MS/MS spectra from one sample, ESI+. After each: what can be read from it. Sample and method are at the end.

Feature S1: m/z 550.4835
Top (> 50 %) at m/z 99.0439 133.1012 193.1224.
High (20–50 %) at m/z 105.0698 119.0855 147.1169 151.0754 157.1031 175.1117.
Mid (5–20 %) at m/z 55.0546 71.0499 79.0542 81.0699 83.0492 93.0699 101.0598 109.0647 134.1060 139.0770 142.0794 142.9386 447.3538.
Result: Low-mass fragments fit 147.1169 C11H15+, 133.1012 C10H13+, 119.0855 C9H11+, 105.0698 C8H9+, 93.0699 C7H9+, 81.0699 C6H9+, 79.0542 C6H7+, 71.0499 C4H7O+, 55.0546 C4H7+. Candidate ion formulas, none certain: C34H64NO4+ (score 0.50, explains 85%). Observed at 7.0 min.

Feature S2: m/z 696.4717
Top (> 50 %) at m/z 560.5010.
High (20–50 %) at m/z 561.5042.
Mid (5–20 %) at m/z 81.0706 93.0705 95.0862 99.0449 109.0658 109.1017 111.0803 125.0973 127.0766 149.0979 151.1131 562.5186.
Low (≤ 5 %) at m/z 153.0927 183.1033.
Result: Low-mass fragments fit 127.0766 C7H11O2+, 109.1017 C8H13+, 109.0658 C7H9O+, 99.0449 C5H7O2+, 95.0862 C7H11+, 93.0705 C7H9+, 81.0706 C6H9+. Observed at 7.0 min.

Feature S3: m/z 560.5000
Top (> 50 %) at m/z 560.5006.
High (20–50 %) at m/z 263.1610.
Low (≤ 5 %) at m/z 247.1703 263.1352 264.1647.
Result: Probably Cer 34:1;O2, C34H67NO3, as [M+Na]+. This ion alone may not settle the call. Observed at 7.0 min.
Peak assignments: 263.1610: C14H24NaO3+ | 560.5006: C34H67NNaO3+ (precursor)

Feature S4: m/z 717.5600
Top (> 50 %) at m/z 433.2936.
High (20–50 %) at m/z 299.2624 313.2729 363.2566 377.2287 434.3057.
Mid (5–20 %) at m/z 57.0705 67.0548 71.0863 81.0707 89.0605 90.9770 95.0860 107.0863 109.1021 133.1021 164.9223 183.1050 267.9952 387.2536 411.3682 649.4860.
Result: Low-mass fragments fit 133.1021 C10H13+, 109.1021 C8H13+, 107.0863 C8H11+, 95.0860 C7H11+, 89.0605 C4H9O2+, 81.0707 C6H9+, 71.0863 C5H11+, 67.0548 C5H7+, 57.0705 C4H9+. Candidate ion formulas, none certain: C39H77N2O9+ (score 0.13, explains 85%). Observed at 7.0 min.

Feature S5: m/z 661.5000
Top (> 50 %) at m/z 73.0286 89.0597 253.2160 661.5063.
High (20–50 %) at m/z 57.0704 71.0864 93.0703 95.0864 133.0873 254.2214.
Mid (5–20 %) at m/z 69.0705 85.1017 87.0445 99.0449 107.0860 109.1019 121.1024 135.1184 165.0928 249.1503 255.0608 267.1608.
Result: Low-mass fragments fit 109.1019 C8H13+, 107.0860 C8H11+, 99.0449 C5H7O2+, 95.0864 C7H11+, 93.0703 C7H9+, 89.0597 C4H9O2+, 87.0445 C4H7O2+, 85.1017 C6H13+, 73.0286 C3H5O2+, 71.0864 C5H11+, 69.0705 C5H9+, 57.0704 C4H9+. Commonly read as 89.0597 (polyethylene glycol unit), though other structures fit. Observed at 7.0 min.

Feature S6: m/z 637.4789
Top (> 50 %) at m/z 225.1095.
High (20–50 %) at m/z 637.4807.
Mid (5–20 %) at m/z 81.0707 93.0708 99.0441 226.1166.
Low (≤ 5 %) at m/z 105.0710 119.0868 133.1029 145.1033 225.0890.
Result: Low-mass fragments fit 93.0708 C7H9+, 81.0707 C6H9+. Observed at 7.0 min.

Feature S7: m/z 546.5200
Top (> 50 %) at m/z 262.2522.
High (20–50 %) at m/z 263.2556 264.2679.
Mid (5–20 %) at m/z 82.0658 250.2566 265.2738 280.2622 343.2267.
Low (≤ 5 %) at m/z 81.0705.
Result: A weak lead: Cer 36:2;O2, C36H69NO3, [M+H-H2O]+. Observed at 7.0 min.
Peak assignments: 81.0705: C6H9+ | 82.0658: C5H8N+ | 262.2522: C18H32N+ | 264.2679: C18H34N+ | 280.2622: C18H34NO+

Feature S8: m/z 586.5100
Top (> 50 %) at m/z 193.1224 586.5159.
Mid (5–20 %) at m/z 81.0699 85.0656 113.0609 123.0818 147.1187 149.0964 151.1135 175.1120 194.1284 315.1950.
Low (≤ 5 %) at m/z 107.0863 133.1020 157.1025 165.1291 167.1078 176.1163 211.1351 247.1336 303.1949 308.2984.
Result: Low-mass fragments fit 113.0609 C6H9O2+, 85.0656 C5H9O+, 81.0699 C6H9+. Observed at 7.0 min.

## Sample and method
Organism or sample type: Homo sapiens
Instrument: Q Exactive
Preparation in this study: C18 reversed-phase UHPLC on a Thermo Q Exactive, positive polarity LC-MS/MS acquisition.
Material: feces
Method: C18 RP-UHPLC, positive mode, Q Exactive
Data set: ONR HumanStudy
